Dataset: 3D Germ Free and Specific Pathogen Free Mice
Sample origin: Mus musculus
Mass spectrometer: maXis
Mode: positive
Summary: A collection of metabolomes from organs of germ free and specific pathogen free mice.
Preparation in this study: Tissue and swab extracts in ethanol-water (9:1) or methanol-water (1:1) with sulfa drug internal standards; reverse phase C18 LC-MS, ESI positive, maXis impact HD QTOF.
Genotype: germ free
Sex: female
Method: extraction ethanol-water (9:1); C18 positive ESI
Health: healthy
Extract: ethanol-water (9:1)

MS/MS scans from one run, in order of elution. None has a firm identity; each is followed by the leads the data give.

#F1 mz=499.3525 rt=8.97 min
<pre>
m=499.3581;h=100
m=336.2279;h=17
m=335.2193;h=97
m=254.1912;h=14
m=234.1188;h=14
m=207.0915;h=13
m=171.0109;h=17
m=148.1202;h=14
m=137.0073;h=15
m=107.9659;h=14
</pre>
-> No confident formula. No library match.

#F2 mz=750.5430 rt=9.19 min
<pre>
m=750.5377;h=69 C43H77NO7P+ (precursor)
m=748.4842;h=55
m=747.5081;h=53
m=390.2799;h=55 C27H36NO+
m=387.2881;h=100 C25H39O3+
m=383.2267;h=55 C27H29NO+•
m=361.2735;h=64 C23H37O3+
m=184.0746;h=65 C12H10NO+
m=135.1163;h=55 C10H15+
m=133.1059;h=54
</pre>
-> Best ion formula, uncertain: C43H77NO7P+. Class: Glycerophospholipids.

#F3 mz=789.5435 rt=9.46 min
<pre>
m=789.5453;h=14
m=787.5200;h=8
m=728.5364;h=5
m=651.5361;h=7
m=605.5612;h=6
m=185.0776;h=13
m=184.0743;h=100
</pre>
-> A weak lead: PS 36:2, C42H78NO10P, [M+H]+. The selected precursor is its M+1 isotope peak.

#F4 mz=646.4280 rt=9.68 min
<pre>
m=646.4287;h=100 C35H61NNaO8+ (precursor)
m=644.4124;h=7
m=587.4147;h=9
m=586.4085;h=14 C33H57NNaO6+ (C2H4O2 lost)
m=535.3089;h=7 C27H46NNaO8+•
m=534.3003;h=13
m=281.1562;h=6
m=280.1559;h=13 C15H22NO4+
m=262.1412;h=9 C13H21NNaO3+
m=234.1474;h=14
</pre>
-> Best ion formula, uncertain: C35H61NNaO8+.

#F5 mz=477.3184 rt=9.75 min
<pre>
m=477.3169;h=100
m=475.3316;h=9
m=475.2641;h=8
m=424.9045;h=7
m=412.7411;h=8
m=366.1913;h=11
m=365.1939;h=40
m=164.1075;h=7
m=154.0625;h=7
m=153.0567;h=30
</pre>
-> Fragments with one fitting formula: 164.1075 C10H14NO+. No confident formula. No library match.

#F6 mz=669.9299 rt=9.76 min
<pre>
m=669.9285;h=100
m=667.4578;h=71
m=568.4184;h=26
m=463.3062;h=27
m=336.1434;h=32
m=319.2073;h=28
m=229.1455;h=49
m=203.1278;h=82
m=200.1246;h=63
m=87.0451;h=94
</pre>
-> No confident formula. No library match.

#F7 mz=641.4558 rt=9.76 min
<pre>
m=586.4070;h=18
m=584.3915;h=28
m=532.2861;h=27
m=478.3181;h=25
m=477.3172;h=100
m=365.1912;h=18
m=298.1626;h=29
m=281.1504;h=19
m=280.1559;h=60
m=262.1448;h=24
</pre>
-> No confident formula. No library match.

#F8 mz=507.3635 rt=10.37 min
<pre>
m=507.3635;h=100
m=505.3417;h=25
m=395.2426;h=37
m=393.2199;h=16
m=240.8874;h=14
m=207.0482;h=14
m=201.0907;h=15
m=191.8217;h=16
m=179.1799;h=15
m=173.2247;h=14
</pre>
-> No confident formula. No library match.

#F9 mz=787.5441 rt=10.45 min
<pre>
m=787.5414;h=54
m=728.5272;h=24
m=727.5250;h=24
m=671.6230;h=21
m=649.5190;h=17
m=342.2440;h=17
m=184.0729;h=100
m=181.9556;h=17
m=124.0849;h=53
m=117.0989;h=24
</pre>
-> Mass differences fit C2H4O2 to 727.5250. No confident formula. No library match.

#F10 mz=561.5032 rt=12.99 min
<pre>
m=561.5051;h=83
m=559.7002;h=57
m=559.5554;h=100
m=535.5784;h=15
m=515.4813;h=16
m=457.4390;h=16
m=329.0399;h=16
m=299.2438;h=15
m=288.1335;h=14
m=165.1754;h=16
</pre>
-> No confident formula. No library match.
